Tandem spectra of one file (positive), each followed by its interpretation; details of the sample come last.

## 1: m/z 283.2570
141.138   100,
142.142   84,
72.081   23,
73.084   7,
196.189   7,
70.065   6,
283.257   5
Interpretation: By mass alone: 72.081 C4H10N+, 70.065 C4H8N+. No confident formula. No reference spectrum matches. RT 0.6 min.

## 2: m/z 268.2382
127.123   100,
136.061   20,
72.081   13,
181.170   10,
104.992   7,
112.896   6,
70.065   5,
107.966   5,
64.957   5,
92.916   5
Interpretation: By mass alone: 127.123 C7H15N2+, 72.081 C4H10N+, 70.065 C4H8N+. Ranked ion formulas (unconfirmed): C15H30N3O+ (score 0.44, explains 54%). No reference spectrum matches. RT 0.6 min.

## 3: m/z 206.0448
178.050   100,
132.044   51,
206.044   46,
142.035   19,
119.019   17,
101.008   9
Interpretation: Likely formula C10H7NO4 ([M+H]+, ion C10H8NO4+). This scan alone may not settle the call. (p = 0.92). RT 0.8 min.
Peak formulas, by exact mass: 206.044 precursor | 178.050 C9H8NO3+ (CO lost) | 132.044 C8H6NO+ (C2H2O3 lost)
Structure candidates for C10H7NO4 [M+H]+, most likely first: 0.10 xanthurenic acid, O=C(O)c1cc(O)c2cccc(O)c2n1 | 0.03 3-hydroxykynurenic acid, O=C(O)c1[nH]c2ccccc2c(=O)c1O | 0.87 none of these

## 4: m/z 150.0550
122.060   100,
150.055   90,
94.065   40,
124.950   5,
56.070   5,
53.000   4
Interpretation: Likely formula C8H7NO2 ([M+H]+, ion C8H8NO2+). (p = 0.89). RT 0.8 min.
Peak formulas, by exact mass: 150.055 precursor | 122.060 C7H8NO+ (CO lost) | 94.065 C6H8N+ (C2O2 lost)
Structure candidates for C8H7NO2 [M+H]+, most likely first: 0.30 4-Hydroxymandelonitrile, N#CC(O)c1ccc(O)cc1 | 0.04 5,6-dihydro-1H-indole-2,3-dione, O=C1NC2=CCCC=C2C1=O | 0.66 none of these

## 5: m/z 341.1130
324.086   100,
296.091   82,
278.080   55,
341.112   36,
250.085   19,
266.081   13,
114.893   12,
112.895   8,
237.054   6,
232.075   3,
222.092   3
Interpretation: Best ion formula, uncertain: C18H17N2O5+. (p = 0.90). RT 1.5 min.
Peak formulas, by exact mass: 341.112 precursor | 324.086 C18H14NO5+ (NH3 lost) | 296.091 C17H14NO4+ (CH3NO lost) | 278.080 C17H12NO3+ (CH5NO2 lost) | 266.081 C16H12NO3+ (C2H5NO2 lost) | 237.054 C15H9O3+

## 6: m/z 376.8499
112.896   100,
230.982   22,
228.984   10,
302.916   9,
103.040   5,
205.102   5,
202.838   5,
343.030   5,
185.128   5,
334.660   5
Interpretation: Likely inorganic or metal-containing ion. (p = 0.80). RT 1.5 min.

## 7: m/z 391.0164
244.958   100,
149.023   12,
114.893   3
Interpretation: Likely inorganic or metal-containing ion. (p = 0.65). RT 1.6 min.

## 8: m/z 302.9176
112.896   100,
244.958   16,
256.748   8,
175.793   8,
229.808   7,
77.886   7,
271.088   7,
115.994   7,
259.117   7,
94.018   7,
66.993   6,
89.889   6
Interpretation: Likely inorganic or metal-containing ion. (p = 0.65). RT 1.6 min.

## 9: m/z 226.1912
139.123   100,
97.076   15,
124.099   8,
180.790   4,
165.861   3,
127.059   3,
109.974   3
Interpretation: Likely formula C12H23N3O ([M+H]+, ion C12H24N3O+). Class: Carboxylic acids and derivatives. (p = 0.85). RT 1.7 min.
Peak formulas, by exact mass: 139.123 C8H15N2+ (C4H9NO lost) | 97.076 C5H9N2+

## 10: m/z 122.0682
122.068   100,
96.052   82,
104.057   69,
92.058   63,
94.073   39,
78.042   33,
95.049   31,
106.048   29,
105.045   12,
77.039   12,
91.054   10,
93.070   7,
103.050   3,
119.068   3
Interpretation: Composition C8H9O+; not identified further. The selected precursor is its M+1 isotope peak. RT 2.2 min.

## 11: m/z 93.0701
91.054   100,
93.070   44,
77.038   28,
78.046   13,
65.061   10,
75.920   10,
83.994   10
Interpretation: Composition C7H9+; not identified further. RT 2.2 min.

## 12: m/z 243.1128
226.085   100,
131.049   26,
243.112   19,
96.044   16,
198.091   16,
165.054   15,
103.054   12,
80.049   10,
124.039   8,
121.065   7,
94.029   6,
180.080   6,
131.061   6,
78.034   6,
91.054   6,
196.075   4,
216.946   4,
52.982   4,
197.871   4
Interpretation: Composition C14H15N2O2+; not identified further. RT 2.2 min.

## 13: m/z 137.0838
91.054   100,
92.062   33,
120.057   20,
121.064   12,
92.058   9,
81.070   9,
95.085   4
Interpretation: Mass differences fit NH3 to 120.057, CH3NO to 92.062. By mass alone: 121.064 C8H9O+, 91.054 C7H7+, 81.070 C6H9+. No confident formula. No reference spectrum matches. RT 2.2 min.

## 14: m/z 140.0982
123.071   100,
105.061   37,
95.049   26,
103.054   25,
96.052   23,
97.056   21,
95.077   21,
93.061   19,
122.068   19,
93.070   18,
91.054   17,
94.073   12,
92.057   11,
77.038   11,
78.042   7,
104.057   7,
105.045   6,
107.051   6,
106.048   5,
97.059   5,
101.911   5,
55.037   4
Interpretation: Composition C8H12NO+; not identified further. The selected precursor is its M+2 isotope peak. RT 2.2 min.

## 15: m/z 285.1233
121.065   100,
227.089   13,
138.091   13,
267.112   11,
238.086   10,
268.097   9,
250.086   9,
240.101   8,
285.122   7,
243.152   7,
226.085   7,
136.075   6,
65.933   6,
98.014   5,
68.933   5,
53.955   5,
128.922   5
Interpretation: Likely formula C16H16N2O3 ([M+H]+, ion C16H17N2O3+). (p = 0.77). RT 2.2 min.
Peak formulas, by exact mass: 285.122 precursor | 268.097 C16H14NO3+ (NH3 lost) | 267.112 C16H15N2O2+ (H2O lost) | 250.086 C16H12NO2+ (H2O + NH3 lost) | 240.101 C15H14NO2+ (CH3NO lost) | 238.086 C15H12NO2+ (CH5NO lost) | 138.091 C8H12NO+ | 136.075 C8H10NO+ | 121.065 C8H9O+

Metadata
Mass spectrometer: Thermo Fusion
Material: metabolite standards
Method: positive ion mode
Run type: standard
Dataset: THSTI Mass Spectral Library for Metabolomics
Tags: metabolomics, standards
Repository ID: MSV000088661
